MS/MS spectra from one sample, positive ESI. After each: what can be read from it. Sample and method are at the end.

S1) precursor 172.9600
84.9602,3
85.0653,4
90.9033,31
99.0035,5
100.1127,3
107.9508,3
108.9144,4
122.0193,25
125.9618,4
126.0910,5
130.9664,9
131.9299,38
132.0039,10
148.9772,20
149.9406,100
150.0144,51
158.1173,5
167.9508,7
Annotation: Reads as inorganic or metal-containing ion. Eluted at 1.6 min.

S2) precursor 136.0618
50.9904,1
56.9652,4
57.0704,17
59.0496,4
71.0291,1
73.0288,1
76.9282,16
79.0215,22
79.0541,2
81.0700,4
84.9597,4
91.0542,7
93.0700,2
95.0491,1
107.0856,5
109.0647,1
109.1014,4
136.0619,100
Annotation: Best ion formula, uncertain: C5H6N5+. This scan alone may not settle the call. Eluted at 1.7 min.

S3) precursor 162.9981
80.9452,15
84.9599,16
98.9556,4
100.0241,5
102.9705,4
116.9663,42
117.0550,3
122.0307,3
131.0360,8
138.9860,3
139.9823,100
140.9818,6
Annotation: Reads as inorganic or metal-containing ion. Eluted at 1.5 min.

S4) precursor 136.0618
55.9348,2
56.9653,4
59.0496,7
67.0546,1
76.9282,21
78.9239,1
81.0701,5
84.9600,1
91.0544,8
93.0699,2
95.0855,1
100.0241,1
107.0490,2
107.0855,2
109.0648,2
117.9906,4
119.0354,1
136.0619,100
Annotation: Best ion formula, uncertain: C5H6N5+. This scan alone may not settle the call. Eluted at 1.4 min.

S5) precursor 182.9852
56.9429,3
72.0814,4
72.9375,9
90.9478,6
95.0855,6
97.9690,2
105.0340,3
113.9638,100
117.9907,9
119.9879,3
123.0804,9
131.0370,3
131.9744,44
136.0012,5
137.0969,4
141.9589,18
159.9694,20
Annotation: Reads as inorganic or metal-containing ion. Eluted at 1.6 min.

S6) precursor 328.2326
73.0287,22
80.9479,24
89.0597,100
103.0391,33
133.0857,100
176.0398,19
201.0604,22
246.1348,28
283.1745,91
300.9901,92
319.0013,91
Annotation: Losses from the precursor: C2H7N to 283.1745. C14H34NO7+; most likely C14H30O7 as [M+NH4]+. No structure assigned. Class: Organooxygen compounds. This scan alone may not settle the call. Eluted at 1.5 min.
Chance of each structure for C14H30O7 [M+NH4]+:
  CCOCCOCCOCCOCCOCCOCCO: 0.31
  CCC(O)COCCOCCOCCOCCOCCO: 0.03
  none of these: 0.66

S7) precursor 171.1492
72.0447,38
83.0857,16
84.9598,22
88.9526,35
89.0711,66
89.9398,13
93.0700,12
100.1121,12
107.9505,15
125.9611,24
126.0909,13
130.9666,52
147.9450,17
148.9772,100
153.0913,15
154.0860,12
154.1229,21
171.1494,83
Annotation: Losses from the precursor: NH3 to 154.1229, C2H7N to 126.0909. Ion formula C9H19N2O+; adduct and structure open. This scan alone may not settle the call. Some main peaks are unassigned, so the spectrum may be mixed. Eluted at 1.3 min.

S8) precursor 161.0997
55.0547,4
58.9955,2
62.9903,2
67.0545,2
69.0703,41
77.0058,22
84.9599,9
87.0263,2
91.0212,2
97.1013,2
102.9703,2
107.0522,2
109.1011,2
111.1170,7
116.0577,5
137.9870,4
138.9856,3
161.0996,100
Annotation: Main product ions: 111.1170 C8H15+, 77.0058 C2H5OS+, 69.0703 C5H9+, 55.0547 C4H7+. C8H17OS+; most likely C8H16OS as [M+H]+. No structure assigned. Eluted at 2.1 min.
Chance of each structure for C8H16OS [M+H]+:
  1-sulfinyloctane, CCCCCCCC=S=O: 0.22
  3-butyl-1-oxido-2,3,4,5-tetrahydrothiophen-1-ium, CCCCC1CC[S+]([O-])C1: 0.04
  2,4,6-trimethylthiane 1-oxide, CC1CC(C)S(=O)C(C)C1: 0.04
  none of these: 0.70

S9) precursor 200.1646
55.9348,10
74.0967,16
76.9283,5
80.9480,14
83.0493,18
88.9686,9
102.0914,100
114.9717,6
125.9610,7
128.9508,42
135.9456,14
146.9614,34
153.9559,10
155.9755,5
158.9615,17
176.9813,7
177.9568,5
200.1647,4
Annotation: Ion formula C11H22NO2+; adduct and structure open. Some main peaks are unassigned, so the spectrum may be mixed. Eluted at 1.4 min.

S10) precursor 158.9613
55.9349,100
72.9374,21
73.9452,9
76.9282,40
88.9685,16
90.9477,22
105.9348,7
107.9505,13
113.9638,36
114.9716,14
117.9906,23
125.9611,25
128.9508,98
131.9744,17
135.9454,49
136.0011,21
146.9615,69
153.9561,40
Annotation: Reads as inorganic or metal-containing ion. Eluted at 1.7 min.

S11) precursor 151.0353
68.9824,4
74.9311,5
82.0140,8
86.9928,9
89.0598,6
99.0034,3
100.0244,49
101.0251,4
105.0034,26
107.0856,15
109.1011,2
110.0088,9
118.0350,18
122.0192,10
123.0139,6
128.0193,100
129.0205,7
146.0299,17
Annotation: Probably not a sample metabolite as such: magnesium adduct ion, MgC5H7N2O2+. Eluted at 1.5 min.

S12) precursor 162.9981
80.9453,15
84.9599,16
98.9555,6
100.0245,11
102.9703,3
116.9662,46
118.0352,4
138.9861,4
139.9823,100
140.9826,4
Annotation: Reads as inorganic or metal-containing ion. Eluted at 1.8 min.

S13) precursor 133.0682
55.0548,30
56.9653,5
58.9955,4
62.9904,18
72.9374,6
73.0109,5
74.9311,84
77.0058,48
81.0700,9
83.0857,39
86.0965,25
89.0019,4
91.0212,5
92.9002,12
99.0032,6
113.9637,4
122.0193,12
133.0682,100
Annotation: Losses from the precursor: C4H8 to 77.0058. Small ions: 83.0857 C6H11+, 55.0548 C4H7+. Eluted at 1.3 min.

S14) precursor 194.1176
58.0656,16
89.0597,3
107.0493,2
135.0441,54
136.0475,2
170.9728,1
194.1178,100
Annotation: Losses from the precursor: C3H9N to 135.0441. Assigned ions: 135.0441 C8H7O2+, 107.0493 C7H7O+, 58.0656 C3H8N+. C11H16NO2+; most likely C11H16NO2 as [M]+. No structure assigned. Eluted at 1.3 min.
Chance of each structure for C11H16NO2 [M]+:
  (4-carboxyphenyl)methyl-trimethylazanium, C[N+](C)(C)Cc1ccc(C(=O)O)cc1: 0.57
  (3-carboxyphenyl)methyl-trimethylazanium, C[N+](C)(C)Cc1cccc(C(=O)O)c1: 0.06
  none of these: 0.37

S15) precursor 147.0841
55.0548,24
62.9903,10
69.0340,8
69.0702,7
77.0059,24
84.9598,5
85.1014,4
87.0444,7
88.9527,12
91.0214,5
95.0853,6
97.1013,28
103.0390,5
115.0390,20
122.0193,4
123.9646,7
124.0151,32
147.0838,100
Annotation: Losses from the precursor: C4H8 to 91.0214. Assigned ions: 97.1013 C7H13+, 77.0059 C2H5OS+, 69.0702 C5H9+, 69.0340 C4H5O+, 62.9903 CH3OS+, 55.0548 C4H7+. C7H15OS+; most likely C7H14OS as [M+H]+. No structure assigned. Eluted at 1.6 min.

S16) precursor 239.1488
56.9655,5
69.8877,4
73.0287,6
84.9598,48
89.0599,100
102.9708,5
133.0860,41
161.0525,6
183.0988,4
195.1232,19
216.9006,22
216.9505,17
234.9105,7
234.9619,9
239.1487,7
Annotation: Likely pentaethylene glycol, OCCOCCOCCOCCOCCO or a close isomer (C10H22O6, [M+H]+). Class: Organooxygen compounds. Eluted at 1.3 min.
Chance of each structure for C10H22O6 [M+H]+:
  pentaethylene glycol, OCCOCCOCCOCCOCCO: 0.43
  none of these: 0.57

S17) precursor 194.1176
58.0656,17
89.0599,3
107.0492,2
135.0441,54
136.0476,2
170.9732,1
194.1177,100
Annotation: Losses from the precursor: C3H9N to 135.0441. Peaks explained: 135.0441 C8H7O2+, 107.0492 C7H7O+, 58.0656 C3H8N+. C11H16NO2+; most likely C11H16NO2 as [M]+. No structure assigned. Eluted at 1.9 min.
Chance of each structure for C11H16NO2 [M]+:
  (4-carboxyphenyl)methyl-trimethylazanium, C[N+](C)(C)Cc1ccc(C(=O)O)cc1: 0.57
  (3-carboxyphenyl)methyl-trimethylazanium, C[N+](C)(C)Cc1cccc(C(=O)O)c1: 0.06
  none of these: 0.37

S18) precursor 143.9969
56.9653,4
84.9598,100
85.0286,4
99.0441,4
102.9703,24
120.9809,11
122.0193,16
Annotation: Reads as inorganic or metal-containing ion. Eluted at 1.3 min.

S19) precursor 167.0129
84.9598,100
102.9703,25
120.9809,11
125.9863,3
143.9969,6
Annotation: Reads as inorganic or metal-containing ion. Eluted at 1.8 min.

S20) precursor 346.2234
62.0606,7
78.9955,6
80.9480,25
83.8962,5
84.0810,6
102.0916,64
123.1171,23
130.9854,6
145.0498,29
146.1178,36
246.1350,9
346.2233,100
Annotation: Assigned ions: 146.1178 C7H16NO2+, 102.0916 C5H12NO+. Best ion formula, uncertain: C17H32NO6+. Eluted at 1.4 min.

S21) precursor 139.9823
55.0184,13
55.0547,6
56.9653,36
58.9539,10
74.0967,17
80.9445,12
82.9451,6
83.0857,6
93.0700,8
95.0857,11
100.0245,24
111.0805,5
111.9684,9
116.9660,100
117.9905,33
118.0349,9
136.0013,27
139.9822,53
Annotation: No annotation. Eluted at 1.5 min.

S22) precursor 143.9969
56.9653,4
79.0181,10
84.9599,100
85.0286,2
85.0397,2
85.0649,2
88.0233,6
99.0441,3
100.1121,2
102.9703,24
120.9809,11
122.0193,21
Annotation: Reads as inorganic or metal-containing ion. Eluted at 1.7 min.

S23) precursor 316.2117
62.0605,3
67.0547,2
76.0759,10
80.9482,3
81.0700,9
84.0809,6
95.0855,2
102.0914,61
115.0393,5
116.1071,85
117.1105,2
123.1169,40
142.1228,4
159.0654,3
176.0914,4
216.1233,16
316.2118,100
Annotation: Peaks explained: 123.1169 C9H15+, 116.1071 C6H14NO+, 102.0914 C5H12NO+. [M+H]+ of C16H29NO5; a weak lead is COC(=O)CCC(=O)OCCN1C(C)(C)CC(O)CC1(C)C or something close to it. Eluted at 1.5 min.
Chance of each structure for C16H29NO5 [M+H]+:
  COC(=O)CCC(=O)OCCN1C(C)(C)CC(O)CC1(C)C: 0.32
  C=C(CC(=O)OC)OOCCN1C(C)(C)CC(O)CC1(C)C: 0.06
  COC(=O)CCC(=O)OCCN1C(C)(C)CCC(O)C1(C)C: 0.05
  COC(=O)CCC(=O)OC1CC(C)(C)N(CCO)C(C)(C)C1 (in silico): 0.03
  none of these: 0.54

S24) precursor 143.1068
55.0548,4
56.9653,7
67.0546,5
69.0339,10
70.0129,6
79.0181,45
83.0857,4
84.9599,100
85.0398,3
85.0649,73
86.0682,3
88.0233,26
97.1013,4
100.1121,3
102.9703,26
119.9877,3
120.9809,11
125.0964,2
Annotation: Ion formula C8H15O2+; adduct and structure open. Some main peaks are unassigned, so the spectrum may be mixed. Eluted at 1.9 min.

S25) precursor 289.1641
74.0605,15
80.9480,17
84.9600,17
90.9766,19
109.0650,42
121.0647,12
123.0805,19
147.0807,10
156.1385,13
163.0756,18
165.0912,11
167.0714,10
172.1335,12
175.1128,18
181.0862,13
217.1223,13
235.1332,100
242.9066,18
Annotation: Losses from the precursor: 3 H2O to 235.1332. Best ion formula, uncertain: C14H25O6+. Eluted at 1.5 min.

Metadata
Source given for the study: environmental samples
Instrument: Q Exactive
Preparation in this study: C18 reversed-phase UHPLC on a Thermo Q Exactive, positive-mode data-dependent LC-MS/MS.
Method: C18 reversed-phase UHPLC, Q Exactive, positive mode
Project: EMP 500 Metabolomics
MassIVE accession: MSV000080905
